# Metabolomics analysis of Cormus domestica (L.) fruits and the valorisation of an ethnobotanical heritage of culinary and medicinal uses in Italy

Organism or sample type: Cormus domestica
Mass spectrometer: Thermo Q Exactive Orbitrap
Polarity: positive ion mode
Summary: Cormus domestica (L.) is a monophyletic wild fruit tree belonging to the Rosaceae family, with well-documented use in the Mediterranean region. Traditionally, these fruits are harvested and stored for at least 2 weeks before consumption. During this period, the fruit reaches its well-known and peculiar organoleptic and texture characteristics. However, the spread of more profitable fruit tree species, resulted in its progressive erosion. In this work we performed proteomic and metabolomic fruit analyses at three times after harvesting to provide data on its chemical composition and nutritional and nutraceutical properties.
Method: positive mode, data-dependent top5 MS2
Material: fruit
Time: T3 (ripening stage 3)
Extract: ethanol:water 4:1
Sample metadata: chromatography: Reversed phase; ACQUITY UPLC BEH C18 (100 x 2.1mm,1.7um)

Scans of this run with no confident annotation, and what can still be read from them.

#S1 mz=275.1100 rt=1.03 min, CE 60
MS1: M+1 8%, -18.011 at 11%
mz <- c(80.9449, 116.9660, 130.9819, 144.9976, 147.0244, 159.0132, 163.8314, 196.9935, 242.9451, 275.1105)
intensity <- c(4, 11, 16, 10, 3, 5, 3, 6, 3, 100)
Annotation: Ion formula probably C10H20NaO7+. A better scan would help confirm this.

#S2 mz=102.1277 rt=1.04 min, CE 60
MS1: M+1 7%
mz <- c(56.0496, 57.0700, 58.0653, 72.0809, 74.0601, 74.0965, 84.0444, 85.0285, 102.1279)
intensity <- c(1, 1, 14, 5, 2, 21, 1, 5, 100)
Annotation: Ion C6H16N+, likely [M+H]+ of C6H15N; structure open. Class: Organonitrogen compounds.
Ranked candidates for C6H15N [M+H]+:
  Triethylamine, CCN(CC)CC, p=0.55
  something else, p=0.45
Peak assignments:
  m/z 57.0700 C4H9+ (loss of C2H7N)
  m/z 58.0653 C3H8N+ (loss of C3H8)
  m/z 72.0809 C4H10N+ (loss of C2H6)
  m/z 74.0965 C4H12N+ (loss of C2H4)
  m/z 102.1279 C6H16N+ precursor

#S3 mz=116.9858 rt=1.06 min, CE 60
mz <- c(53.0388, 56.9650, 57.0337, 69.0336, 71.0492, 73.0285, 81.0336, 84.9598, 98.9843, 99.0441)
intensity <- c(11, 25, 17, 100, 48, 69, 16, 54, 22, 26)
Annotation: Reads as inorganic or metal-containing ion. A better scan would help confirm this. The spectrum may be mixed.

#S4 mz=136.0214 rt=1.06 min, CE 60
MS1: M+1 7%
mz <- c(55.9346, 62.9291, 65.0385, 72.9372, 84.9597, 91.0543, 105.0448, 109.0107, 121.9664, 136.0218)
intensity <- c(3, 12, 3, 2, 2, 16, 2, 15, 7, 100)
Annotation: Ion formula probably C7H6NS+.

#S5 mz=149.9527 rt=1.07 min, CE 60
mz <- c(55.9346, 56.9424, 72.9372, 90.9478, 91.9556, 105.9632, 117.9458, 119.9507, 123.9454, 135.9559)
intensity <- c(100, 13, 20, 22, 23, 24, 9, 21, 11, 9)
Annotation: Reads as inorganic or metal-containing ion. The spectrum may be mixed.

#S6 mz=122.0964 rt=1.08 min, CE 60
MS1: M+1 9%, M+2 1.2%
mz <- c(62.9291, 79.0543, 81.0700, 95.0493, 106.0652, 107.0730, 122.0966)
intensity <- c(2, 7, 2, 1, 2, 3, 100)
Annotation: Ion C8H12N+, likely [M+H]+ of C8H11N; structure open. Class: Pyridines and derivatives.
Ranked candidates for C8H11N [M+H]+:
  2,4,6-Trimethylpyridine, Cc1cc(C)nc(C)c1, p=0.43
  2,3,6-trimethylpyridine, Cc1ccc(C)c(C)n1, p=0.04
  something else, p=0.53
Peak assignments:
  m/z 79.0543 C6H7+ (loss of C2H5N)
  m/z 81.0700 C6H9+ (loss of C2H3N)
  m/z 106.0652 C7H8N+ (loss of CH4)
  m/z 107.0730 C7H9N+•
  m/z 122.0966 C8H12N+ precursor

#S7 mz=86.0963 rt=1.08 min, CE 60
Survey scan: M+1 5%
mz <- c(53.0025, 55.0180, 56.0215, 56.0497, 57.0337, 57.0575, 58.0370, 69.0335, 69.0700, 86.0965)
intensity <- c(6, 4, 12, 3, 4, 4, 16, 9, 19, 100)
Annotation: The ion is C5H12N+. Possibly formed in the source.

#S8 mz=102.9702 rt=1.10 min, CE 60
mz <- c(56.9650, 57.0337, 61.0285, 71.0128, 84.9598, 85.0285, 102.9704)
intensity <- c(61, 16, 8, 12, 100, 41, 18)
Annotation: Reads as inorganic or metal-containing ion. The spectrum may be mixed.
